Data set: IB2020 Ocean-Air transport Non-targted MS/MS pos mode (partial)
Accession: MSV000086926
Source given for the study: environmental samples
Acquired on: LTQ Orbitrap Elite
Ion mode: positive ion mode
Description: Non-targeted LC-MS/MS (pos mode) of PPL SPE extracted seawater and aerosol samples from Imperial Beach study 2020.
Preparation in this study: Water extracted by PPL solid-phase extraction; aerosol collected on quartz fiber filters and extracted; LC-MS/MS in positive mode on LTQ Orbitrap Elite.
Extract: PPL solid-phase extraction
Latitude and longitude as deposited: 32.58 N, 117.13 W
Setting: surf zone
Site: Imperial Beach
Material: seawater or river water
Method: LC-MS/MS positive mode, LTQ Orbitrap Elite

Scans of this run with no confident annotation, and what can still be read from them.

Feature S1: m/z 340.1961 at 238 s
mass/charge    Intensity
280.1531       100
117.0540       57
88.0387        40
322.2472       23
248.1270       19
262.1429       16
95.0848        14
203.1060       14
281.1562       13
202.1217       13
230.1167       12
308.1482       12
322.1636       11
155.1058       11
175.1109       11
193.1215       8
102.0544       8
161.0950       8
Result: Tentative composition C14H30NO8+. This scan alone may not settle the call.

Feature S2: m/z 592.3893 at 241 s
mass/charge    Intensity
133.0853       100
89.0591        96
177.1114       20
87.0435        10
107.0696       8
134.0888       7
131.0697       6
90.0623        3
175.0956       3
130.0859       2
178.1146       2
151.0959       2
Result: Likely formula C26H54O13 ([M+NH4]+, ion C26H58NO13+). Class: Organooxygen compounds. (p = 0.77).
Structure candidates for C26H54O13 [M+NH4]+, most likely first: CCOCCOCCOCCOCCOCCOCCOCCOCCOCCOCCOCCOCCO, p=0.43; OCCOCCOCCOCCOCCOCCCCOCCOCCOCCOCCOCCOCCO, p=0.05; not listed, p=0.52
Peaks: 87.0435 C4H7O2+; 89.0591 C4H9O2+; 107.0696 C4H11O3+; 131.0697 C6H11O3+; 133.0853 C6H13O3+; 177.1114 C8H17O4+

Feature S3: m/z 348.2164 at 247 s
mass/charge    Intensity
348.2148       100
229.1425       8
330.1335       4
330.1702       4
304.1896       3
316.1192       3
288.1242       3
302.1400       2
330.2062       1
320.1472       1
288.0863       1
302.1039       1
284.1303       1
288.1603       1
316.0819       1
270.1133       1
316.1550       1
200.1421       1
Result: Tentative composition C20H30NO4+. This scan alone may not settle the call.

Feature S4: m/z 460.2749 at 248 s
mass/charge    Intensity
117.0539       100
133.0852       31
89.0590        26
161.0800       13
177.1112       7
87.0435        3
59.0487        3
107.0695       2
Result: [M+NH4]+ of C19H38O11, probably COC(=O)COCCOCCOCCOCCOCCOCCOCCOCCO. (p = 0.74).
Structure candidates for C19H38O11 [M+NH4]+, most likely first: COC(=O)COCCOCCOCCOCCOCCOCCOCCOCCO, p=0.74; O=C(O)CCOCCOCCOCCOCCOCCOCCOCCOCCO, p=0.05; not listed, p=0.21
Peaks: 89.0590 C4H9O2+ from *CCOCCO; 117.0539 C5H9O3+; 133.0852 C6H13O3+ from *CCOCCOCCO; 161.0800 C7H13O4+; 177.1112 C8H17O4+ from *CCOCCOCCOCCO

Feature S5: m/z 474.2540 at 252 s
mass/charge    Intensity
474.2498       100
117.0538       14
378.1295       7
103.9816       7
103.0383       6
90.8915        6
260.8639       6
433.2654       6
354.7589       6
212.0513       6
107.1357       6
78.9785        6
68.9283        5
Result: Tentative composition C19H40NO12+. This scan alone may not settle the call.

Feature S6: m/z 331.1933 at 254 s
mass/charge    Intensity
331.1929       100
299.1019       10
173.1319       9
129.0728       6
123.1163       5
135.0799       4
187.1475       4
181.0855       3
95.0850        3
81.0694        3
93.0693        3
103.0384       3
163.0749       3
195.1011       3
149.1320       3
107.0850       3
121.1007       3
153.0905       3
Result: Small ions: 173.1319 C13H17+, 153.0905 C9H13O2+, 149.1320 C11H17+, 123.1163 C9H15+, 121.1007 C9H13+, 107.0850 C8H11+, 103.0384 C4H7O3+, 95.0850 C7H11+, 93.0693 C7H9+, 81.0694 C6H9+.

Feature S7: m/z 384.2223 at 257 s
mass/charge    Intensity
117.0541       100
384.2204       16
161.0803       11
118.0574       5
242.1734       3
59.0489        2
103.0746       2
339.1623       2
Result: Tentatively CCOC(=O)CCOCCOCCOCCOCCOCC(=O)OC (C16H30O9, [M+NH4]+). (p = 0.65).
Structure candidates for C16H30O9 [M+NH4]+, most likely first: CCOC(=O)CCOCCOCCOCCOCCOCC(=O)OC, p=0.65; not listed, p=0.35
Peaks: 117.0541 C5H9O3+; 161.0803 C7H13O4+; 384.2204 precursor

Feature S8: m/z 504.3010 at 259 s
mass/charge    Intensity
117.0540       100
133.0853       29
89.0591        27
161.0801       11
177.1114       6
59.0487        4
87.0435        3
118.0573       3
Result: [M+NH4]+ of C21H42O12, probably COC(=O)COCCOCCOCCOCCOCCOCCOCCOCCOCCO. Class: Carboxylic acids and derivatives. (p = 0.79).
Structure candidates for C21H42O12 [M+NH4]+, most likely first: COC(=O)COCCOCCOCCOCCOCCOCCOCCOCCOCCO, p=0.79; not listed, p=0.21
Peaks: 89.0591 C4H9O2+ from *CCOCCO; 117.0540 C5H9O3+; 133.0853 C6H13O3+ from *CCOCCOCCO; 161.0801 C7H13O4+; 177.1114 C8H17O4+ from *CCOCCOCCOCCO

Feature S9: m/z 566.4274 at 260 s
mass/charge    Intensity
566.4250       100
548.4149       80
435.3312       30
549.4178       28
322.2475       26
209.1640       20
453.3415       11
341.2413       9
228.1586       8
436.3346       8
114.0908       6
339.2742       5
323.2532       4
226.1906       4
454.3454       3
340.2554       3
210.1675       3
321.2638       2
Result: Likely formula C30H55N5O5 ([M+H]+, ion C30H56N5O5+). (p = 0.85).
Structure candidates for C30H55N5O5 [M+H]+, most likely first: O=C1CCCCCNC(=O)CCCCCNC(=O)CCCCCNC(=O)CCCCCNC(=O)CCCCCN1, p=0.45; not listed, p=0.55
Peaks: 114.0908 C6H12NO+; 209.1640 C12H21N2O+; 226.1906 C12H24N3O+; 228.1586 C12H22NO3+; 322.2475 C18H32N3O2+; 339.2742 C18H35N4O2+; 341.2413 C18H33N2O4+; 435.3312 C24H43N4O3+; 453.3415 C24H45N4O4+; 548.4149 C30H54N5O4+; 566.4250 precursor

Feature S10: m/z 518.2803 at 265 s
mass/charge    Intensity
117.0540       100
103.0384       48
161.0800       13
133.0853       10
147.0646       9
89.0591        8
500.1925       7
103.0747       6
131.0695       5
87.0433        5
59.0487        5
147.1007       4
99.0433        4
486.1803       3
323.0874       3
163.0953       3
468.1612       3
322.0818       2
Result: Tentatively COC(=O)COCCOCCOCCOCCOCCOCCOCCOCCOCC(=O)O (C21H40O13, [M+NH4]+). Class: Carboxylic acids and derivatives. (p = 0.65).
Structure candidates for C21H40O13 [M+NH4]+, most likely first: COC(=O)COCCOCCOCCOCCOCCOCCOCCOCCOCC(=O)O, p=0.65; not listed, p=0.35
Peaks: 59.0487 C3H7O+; 87.0433 C4H7O2+; 89.0591 C4H9O2+; 103.0384 C4H7O3+; 103.0747 C5H11O2+; 117.0540 C5H9O3+; 131.0695 C6H11O3+; 133.0853 C6H13O3+; 147.0646 C6H11O4+; 161.0800 C7H13O4+

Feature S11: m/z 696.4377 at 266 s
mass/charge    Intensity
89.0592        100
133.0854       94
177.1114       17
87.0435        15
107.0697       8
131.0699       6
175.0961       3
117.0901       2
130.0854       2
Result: [M+NH4]+ of C30H62O16, probably HO-PEG15-OH, OCCOCCOCCOCCOCCOCCOCCOCCOCCOCCOCCOCCOCCOCCOCCO. Class: Organooxygen compounds. (p = 0.89).
Structure candidates for C30H62O16 [M+NH4]+, most likely first: HO-PEG15-OH, OCCOCCOCCOCCOCCOCCOCCOCCOCCOCCOCCOCCOCCOCCOCCO, p=0.89; not listed, p=0.11
Peaks: 87.0435 C4H7O2+; 89.0592 C4H9O2+ from *CCOCCO; 107.0697 C4H11O3+ from *OCCOCCO; 131.0699 C6H11O3+; 133.0854 C6H13O3+ from *CCOCCOCCO; 177.1114 C8H17O4+ from *CCOCCOCCOCCO

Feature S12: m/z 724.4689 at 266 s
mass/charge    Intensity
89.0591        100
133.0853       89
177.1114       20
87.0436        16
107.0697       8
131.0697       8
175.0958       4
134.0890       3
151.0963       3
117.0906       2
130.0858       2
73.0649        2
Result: Tentative composition C32H70NO16+. (p = 0.59).
Structure candidates for C32H66O16 [M+NH4]+, most likely first: OCCOCCOCCOCCOCCOCCOCCOCCCCOCCOCCOCCOCCOCCOCCOCCO (in silico), p=0.11; CCOCCOCCOCCOCCOCCOCCOCCOCCOCCOCCOCCOCCOCCOCCOCCO, p=0.04; not listed, p=0.85
Peaks: 87.0436 C4H7O2+; 89.0591 C4H9O2+; 107.0697 C4H11O3+; 131.0697 C6H11O3+; 133.0853 C6H13O3+; 177.1114 C8H17O4+

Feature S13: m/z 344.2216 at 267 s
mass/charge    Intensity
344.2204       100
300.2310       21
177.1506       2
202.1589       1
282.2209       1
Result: Likely formula C21H29NO3 ([M+H]+, ion C21H30NO3+). Class: Pyridines and derivatives. (p = 0.70).
Structure candidates for C21H29NO3 [M+H]+, most likely first: CCc1cc(CCC2(C3CCCC3)CC(=O)CC(=O)O2)cc(CC)n1, p=0.30; not listed, p=0.70
Peaks: 202.1589 C14H20N+; 300.2310 C20H30NO+; 344.2204 precursor

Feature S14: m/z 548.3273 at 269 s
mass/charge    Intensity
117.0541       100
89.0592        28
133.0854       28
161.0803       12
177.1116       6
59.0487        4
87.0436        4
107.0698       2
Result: [M+NH4]+ of C23H46O13, probably COC(=O)COCCOCCOCCOCCOCCOCCOCCOCCOCCOCCO. Class: Carboxylic acids and derivatives. (p = 0.73).
Structure candidates for C23H46O13 [M+NH4]+, most likely first: COC(=O)COCCOCCOCCOCCOCCOCCOCCOCCOCCOCCO, p=0.73; O=C(O)CCOCCOCCOCCOCCOCCOCCOCCOCCOCCOCCO, p=0.04; not listed, p=0.23
Peaks: 59.0487 C3H7O+; 87.0436 C4H7O2+; 89.0592 C4H9O2+ from *CCOCCO; 117.0541 C5H9O3+; 133.0854 C6H13O3+ from *CCOCCOCCO; 161.0803 C7H13O4+; 177.1116 C8H17O4+ from *CCOCCOCCOCCO

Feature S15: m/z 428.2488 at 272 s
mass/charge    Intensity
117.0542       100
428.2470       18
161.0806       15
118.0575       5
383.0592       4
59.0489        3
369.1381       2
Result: Likely formula C18H34O10 ([M+NH4]+, ion C18H38NO10+). (p = 0.79).
Structure candidates for C18H34O10 [M+NH4]+, most likely first: CCOC(=O)CCOCCOCCOCCOCCOCCOCC(=O)OC, p=0.51; not listed, p=0.49
Peaks: 117.0542 C5H9O3+; 161.0806 C7H13O4+; 428.2470 precursor

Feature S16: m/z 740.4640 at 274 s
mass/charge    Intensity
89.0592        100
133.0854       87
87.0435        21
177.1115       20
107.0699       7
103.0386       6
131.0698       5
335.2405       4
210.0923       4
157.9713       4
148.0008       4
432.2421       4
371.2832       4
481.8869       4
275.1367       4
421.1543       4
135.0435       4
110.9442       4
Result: [M+NH4]+ of C32H66O17, probably HO-PEG16-OH, OCCOCCOCCOCCOCCOCCOCCOCCOCCOCCOCCOCCOCCOCCOCCOCCO. Class: Organooxygen compounds. (p = 0.82).
Structure candidates for C32H66O17 [M+NH4]+, most likely first: HO-PEG16-OH, OCCOCCOCCOCCOCCOCCOCCOCCOCCOCCOCCOCCOCCOCCOCCOCCO, p=0.82; not listed, p=0.18
Peaks: 87.0435 C4H7O2+; 89.0592 C4H9O2+ from *CCOCCO; 103.0386 C4H7O3+; 107.0699 C4H11O3+ from *OCCOCCO; 131.0698 C6H11O3+; 133.0854 C6H13O3+ from *CCOCCOCCO; 157.9713 C4NO6+; 177.1115 C8H17O4+ from *CCOCCOCCOCCO; 335.2405 C17H35O6+; 432.2421 C17H38NO11+

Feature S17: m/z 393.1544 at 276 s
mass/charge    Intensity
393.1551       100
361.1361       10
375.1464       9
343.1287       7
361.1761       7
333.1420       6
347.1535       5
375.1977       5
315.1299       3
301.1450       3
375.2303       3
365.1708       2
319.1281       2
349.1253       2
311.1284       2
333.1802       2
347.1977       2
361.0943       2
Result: Unknown.

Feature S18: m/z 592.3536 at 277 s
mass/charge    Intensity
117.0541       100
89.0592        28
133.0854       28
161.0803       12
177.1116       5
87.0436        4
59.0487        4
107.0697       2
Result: [M+NH4]+ of C25H50O14, probably COC(=O)COCCOCCOCCOCCOCCOCCOCCOCCOCCOCCOCCO. (p = 0.74).
Structure candidates for C25H50O14 [M+NH4]+, most likely first: COC(=O)COCCOCCOCCOCCOCCOCCOCCOCCOCCOCCOCCO, p=0.74; not listed, p=0.26
Peaks: 87.0436 C4H7O2+; 89.0592 C4H9O2+ from *CCOCCO; 117.0541 C5H9O3+; 133.0854 C6H13O3+ from *CCOCCOCCO; 161.0803 C7H13O4+; 177.1116 C8H17O4+ from *CCOCCOCCOCCO

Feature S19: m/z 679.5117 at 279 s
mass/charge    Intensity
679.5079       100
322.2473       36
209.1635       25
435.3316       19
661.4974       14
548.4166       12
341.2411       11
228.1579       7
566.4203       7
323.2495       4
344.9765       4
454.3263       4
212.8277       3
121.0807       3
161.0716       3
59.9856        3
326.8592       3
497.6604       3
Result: Tentative composition C36H67N6O6+. (p = 0.81).
Peaks: 209.1635 C12H21N2O+; 228.1579 C12H22NO3+; 322.2473 C18H32N3O2+; 341.2411 C18H33N2O4+; 435.3316 C24H43N4O3+; 454.3263 C24H44N3O5+; 661.4974 C36H65N6O5+; 679.5079 precursor

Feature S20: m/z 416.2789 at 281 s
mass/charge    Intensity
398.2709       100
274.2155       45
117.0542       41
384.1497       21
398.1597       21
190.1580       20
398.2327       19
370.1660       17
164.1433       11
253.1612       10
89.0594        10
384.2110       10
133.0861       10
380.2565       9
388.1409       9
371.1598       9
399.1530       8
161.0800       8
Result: Ion formula C25H38NO4+; adduct and structure open. This scan alone may not settle the call.

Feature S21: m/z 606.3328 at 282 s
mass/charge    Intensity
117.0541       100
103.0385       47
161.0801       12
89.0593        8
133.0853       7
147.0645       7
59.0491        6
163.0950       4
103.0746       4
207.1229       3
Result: [M+NH4]+ of C25H48O15, probably COC(=O)COCCOCCOCCOCCOCCOCCOCCOCCOCCOCCOCC(=O)O. Class: Carboxylic acids and derivatives. (p = 0.71).
Structure candidates for C25H48O15 [M+NH4]+, most likely first: COC(=O)COCCOCCOCCOCCOCCOCCOCCOCCOCCOCCOCC(=O)O, p=0.71; not listed, p=0.29
Peaks: 59.0491 C3H7O+; 89.0593 C4H9O2+; 103.0385 C4H7O3+; 117.0541 C5H9O3+ from *CCOCC(=O)OC; 133.0853 C6H13O3+; 147.0645 C6H11O4+; 161.0801 C7H13O4+ from *CCOCCOCC(=O)OC; 163.0950 C7H15O4+ from *CCOCCOCC(=O)OC

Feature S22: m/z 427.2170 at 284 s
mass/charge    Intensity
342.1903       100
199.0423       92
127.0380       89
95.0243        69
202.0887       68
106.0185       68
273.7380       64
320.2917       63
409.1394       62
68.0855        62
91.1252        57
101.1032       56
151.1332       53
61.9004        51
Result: Tentative composition C18H35O11+. This scan alone may not settle the call.

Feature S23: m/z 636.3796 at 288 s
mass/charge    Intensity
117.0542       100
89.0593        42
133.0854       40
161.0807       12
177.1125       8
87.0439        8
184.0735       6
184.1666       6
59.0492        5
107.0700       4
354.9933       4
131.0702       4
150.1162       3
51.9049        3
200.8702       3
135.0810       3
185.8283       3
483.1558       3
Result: [M+NH4]+ of C27H54O15, probably COC(=O)COCCOCCOCCOCCOCCOCCOCCOCCOCCOCCOCCOCCO. (p = 0.72).
Structure candidates for C27H54O15 [M+NH4]+, most likely first: COC(=O)COCCOCCOCCOCCOCCOCCOCCOCCOCCOCCOCCOCCO, p=0.72; O=C(O)CCOCCOCCOCCOCCOCCOCCOCCOCCOCCOCCOCCOCCO, p=0.06; not listed, p=0.22
Peaks: 59.0492 C3H7O+; 87.0439 C4H7O2+; 89.0593 C4H9O2+ from *CCOCCO; 107.0700 C4H11O3+; 117.0542 C5H9O3+; 133.0854 C6H13O3+ from *CCOCCOCCO; 161.0807 C7H13O4+

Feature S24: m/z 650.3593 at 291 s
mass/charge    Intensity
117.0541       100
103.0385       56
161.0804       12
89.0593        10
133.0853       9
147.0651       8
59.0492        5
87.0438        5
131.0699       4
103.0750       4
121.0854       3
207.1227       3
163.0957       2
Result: [M+NH4]+ of C27H52O16, probably COC(=O)COCCOCCOCCOCCOCCOCCOCCOCCOCCOCCOCCOCC(=O)O. Class: Carboxylic acids and derivatives. (p = 0.70).
Structure candidates for C27H52O16 [M+NH4]+, most likely first: COC(=O)COCCOCCOCCOCCOCCOCCOCCOCCOCCOCCOCCOCC(=O)O, p=0.70; not listed, p=0.30
Peaks: 59.0492 C3H7O+; 87.0438 C4H7O2+; 89.0593 C4H9O2+; 103.0385 C4H7O3+; 117.0541 C5H9O3+ from *CCOCC(=O)OC; 131.0699 C6H11O3+; 133.0853 C6H13O3+; 147.0651 C6H11O4+; 161.0804 C7H13O4+ from *CCOCCOCC(=O)OC

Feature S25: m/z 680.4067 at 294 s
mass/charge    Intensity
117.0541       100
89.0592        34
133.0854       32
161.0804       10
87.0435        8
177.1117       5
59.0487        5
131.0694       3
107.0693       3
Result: Tentatively COC(=O)COCCOCCOCCOCCOCCOCCOCCOCCOCCOCCOCCOCCOCCO (C29H58O16, [M+NH4]+). Class: Carboxylic acids and derivatives. (p = 0.69).
Structure candidates for C29H58O16 [M+NH4]+, most likely first: COC(=O)COCCOCCOCCOCCOCCOCCOCCOCCOCCOCCOCCOCCOCCO, p=0.69; O=C(O)CCOCCOCCOCCOCCOCCOCCOCCOCCOCCOCCOCCOCCOCCO, p=0.03; not listed, p=0.28
Peaks: 59.0487 C3H7O+; 87.0435 C4H7O2+; 89.0592 C4H9O2+; 117.0541 C5H9O3+; 133.0854 C6H13O3+; 161.0804 C7H13O4+; 177.1117 C8H17O4+
